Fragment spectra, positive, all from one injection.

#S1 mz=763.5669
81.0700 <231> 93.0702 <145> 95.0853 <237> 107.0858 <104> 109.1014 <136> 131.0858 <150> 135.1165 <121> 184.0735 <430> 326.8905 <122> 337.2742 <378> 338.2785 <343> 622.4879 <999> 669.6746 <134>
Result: Low-mass fragments fit 135.1165 C10H15+, 109.1014 C8H13+, 95.0853 C7H11+, 81.0700 C6H9+. The spectrum may be mixed. Retention 9.0 min. CE 30.

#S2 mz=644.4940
69.8946 <725> 89.0596 <999>(C4H9O2+) 133.0855 <919>(C6H13O3+) 177.1119 <652>(C8H17O4+) 245.7338 <605> 591.4612 <677>
Result: [M+NH4]+ of C32H66O11; probably CCCCCCCCCCCCOCCOCCOCCOCCOCCOCCOCCOCCOCCOCCO or a near isomer. Likely class: Organooxygen compounds. Retention 8.9 min. CE 30.
Possible structures for C32H66O11 [M+NH4]+ (probability): CCCCCCCCCCCCOCCOCCOCCOCCOCCOCCOCCOCCOCCOCCO, p=0.70; not listed, p=0.30

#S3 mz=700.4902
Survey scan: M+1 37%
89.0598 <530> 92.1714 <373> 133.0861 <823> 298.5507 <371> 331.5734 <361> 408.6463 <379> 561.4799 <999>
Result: Ion formula probably C38H71NO8P+. A better scan would help confirm this. Retention 8.9 min. CE 30.

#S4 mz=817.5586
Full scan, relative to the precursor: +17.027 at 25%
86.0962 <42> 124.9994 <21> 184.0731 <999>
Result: Ion formula probably C47H79NO8P+. What was isolated is the M+1 isotope of that ion. Retention 8.9 min. CE 30.

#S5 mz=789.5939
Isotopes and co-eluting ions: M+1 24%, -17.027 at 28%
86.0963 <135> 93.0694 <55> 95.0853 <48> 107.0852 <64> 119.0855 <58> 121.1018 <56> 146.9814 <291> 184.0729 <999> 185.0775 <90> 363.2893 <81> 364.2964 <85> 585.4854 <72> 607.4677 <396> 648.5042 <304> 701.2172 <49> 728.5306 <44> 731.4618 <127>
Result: Low-mass fragments fit 119.0855 C9H11+, 107.0852 C8H11+, 93.0694 C7H9+, 86.0963 C5H12N+. Retention 9.0 min. CE 30.

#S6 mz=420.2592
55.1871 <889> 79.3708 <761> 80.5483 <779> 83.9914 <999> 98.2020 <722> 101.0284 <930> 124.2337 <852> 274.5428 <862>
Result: Ion formula probably C20H38NO8+. Another ion of the same compound would help confirm this. Much of the strong signal is not assigned to this ion. The spectrum may be mixed. Retention 9.0 min. CE 30.

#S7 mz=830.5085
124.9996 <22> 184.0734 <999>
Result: Ion formula probably C45H78KNO8P+. The spectrum may be mixed. Retention 8.9 min. CE 30.

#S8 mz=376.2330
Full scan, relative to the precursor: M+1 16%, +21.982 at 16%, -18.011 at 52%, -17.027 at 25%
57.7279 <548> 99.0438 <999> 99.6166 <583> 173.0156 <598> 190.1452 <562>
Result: Ion formula probably C18H34NO7+. A better scan would help confirm this. Much of the strong signal is not assigned to this ion. Retention 9.0 min. CE 30.

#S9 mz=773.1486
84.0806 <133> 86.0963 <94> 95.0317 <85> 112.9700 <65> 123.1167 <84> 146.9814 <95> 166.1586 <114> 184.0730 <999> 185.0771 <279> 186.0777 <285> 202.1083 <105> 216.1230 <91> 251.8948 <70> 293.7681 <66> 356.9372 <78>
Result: Low-mass fragments fit 166.1586 C11H20N+, 123.1167 C9H15+, 86.0963 C5H12N+, 84.0806 C5H10N+. Retention 8.9 min. CE 30.

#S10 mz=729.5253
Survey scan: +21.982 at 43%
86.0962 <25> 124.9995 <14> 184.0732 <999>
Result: [M+H]+ of C40H74NO8P; a weak lead is PE-NMe2(18:3(6Z,9Z,12Z)/15:0), CCCCCC=CCC=CCC=CCCCCC(=O)OCC(COP(=O)(O)OCCN(C)C)OC(=O)CCCCCCCCCCCCCC or something close to it. Likely class: Glycerophospholipids. What was isolated is the M+1 isotope of that ion. Retention 9.0 min. CE 30.

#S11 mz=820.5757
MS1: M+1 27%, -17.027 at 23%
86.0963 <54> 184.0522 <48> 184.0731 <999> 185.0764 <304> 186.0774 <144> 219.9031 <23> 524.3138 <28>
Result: Ion formula C47H81NO8P+; adduct and structure open. Likely class: Glycerophospholipids. What was isolated is the M+2 isotope of that ion. Retention 8.9 min. CE 30.

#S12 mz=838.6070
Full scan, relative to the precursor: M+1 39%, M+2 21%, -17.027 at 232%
106.4985 <53> 184.0733 <999>(C5H15NO4P+) 224.5148 <56> 316.1964 <51>
Result: Ion formula probably C46H85N3O8P+. Another ion of the same compound would help confirm this. Retention 9.0 min. CE 30.

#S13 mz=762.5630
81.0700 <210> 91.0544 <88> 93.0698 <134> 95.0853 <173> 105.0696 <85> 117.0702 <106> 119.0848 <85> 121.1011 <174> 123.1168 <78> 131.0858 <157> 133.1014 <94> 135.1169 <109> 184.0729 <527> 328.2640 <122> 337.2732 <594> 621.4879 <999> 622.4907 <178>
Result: Low-mass fragments fit 135.1169 C10H15+, 123.1168 C9H15+, 121.1011 C9H13+, 119.0848 C9H11+, 105.0696 C8H9+, 95.0853 C7H11+, 93.0698 C7H9+, 91.0544 C7H7+, 81.0700 C6H9+. The spectrum may be mixed. Retention 8.9 min. CE 30.

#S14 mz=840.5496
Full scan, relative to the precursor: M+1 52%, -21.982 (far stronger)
119.0835 <36> 146.9815 <576>(C2H5NaO4P+) 184.0733 <317> 189.2207 <38> 340.0663 <35> 635.5042 <84> 657.4855 <999> 658.4882 <112> 682.8094 <41> 781.4752 <283>(C44H71NaO8P+ loss of C3H9N) 840.5534 <123>(C47H80NNaO8P+ (precursor))
Result: Ion formula probably C47H80NNaO8P+. Likely class: Glycerophospholipids. Retention 9.0 min. CE 30.

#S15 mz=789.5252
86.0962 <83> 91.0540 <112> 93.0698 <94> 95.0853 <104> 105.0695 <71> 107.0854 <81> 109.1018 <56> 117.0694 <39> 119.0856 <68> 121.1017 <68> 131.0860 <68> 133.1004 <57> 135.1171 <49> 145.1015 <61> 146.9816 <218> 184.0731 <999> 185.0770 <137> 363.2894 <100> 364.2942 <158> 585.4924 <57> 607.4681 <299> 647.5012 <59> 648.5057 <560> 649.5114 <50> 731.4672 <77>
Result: Ion formula C45H75NO8P+; adduct and structure open. Likely class: Glycerophospholipids. What was isolated is the M+1 isotope of that ion. The spectrum may be mixed. Retention 9.0 min. CE 30.

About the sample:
Organism or sample type: Caenorhabditis elegans
Mass spectrometer: Thermo Orbitrap ID-X Tribrid
Study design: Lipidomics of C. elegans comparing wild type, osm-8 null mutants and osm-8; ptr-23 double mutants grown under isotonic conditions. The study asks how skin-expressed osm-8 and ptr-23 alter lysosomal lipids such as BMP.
Material: whole worms (day 1 adults)
Genotype: wild type
Method: positive mode lipidomics, C18
Time: day 1 adult
Medium: NGM plates with OP50, 51 mM NaCl
Study: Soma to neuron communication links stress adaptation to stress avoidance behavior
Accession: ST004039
